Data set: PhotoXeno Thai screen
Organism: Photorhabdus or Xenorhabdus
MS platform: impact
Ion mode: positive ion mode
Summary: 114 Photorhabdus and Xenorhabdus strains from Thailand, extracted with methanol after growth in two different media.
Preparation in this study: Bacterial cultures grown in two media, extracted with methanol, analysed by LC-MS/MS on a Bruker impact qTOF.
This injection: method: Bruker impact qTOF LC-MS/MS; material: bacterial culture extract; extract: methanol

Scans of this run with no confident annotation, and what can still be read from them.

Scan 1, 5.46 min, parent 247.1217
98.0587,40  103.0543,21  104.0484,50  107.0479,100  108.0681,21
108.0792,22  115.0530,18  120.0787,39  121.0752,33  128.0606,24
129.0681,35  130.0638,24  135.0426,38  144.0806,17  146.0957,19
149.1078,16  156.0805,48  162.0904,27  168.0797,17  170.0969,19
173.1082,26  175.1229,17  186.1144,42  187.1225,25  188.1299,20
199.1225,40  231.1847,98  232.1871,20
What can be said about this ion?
Best ion formula, uncertain: C17H15N2+.

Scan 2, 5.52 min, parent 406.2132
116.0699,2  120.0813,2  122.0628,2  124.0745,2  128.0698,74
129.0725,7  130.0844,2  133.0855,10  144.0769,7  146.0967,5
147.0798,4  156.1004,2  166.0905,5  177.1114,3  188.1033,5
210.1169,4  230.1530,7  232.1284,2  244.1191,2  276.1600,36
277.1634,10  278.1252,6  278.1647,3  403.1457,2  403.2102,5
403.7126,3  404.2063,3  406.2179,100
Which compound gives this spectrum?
Candidate ion formulas, none certain: C21H32N3O3S+ (score 0.14, explains 85%). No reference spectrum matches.

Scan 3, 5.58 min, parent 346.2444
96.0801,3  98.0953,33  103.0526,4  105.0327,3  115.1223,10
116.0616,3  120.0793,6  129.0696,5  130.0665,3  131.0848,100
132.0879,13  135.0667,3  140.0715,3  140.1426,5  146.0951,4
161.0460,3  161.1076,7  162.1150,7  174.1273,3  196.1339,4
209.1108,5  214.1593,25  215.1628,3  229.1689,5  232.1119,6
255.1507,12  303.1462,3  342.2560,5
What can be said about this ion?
Low-mass fragments fit 115.1223 C6H15N2+, 98.0953 C6H12N+. No formula scored well. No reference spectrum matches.
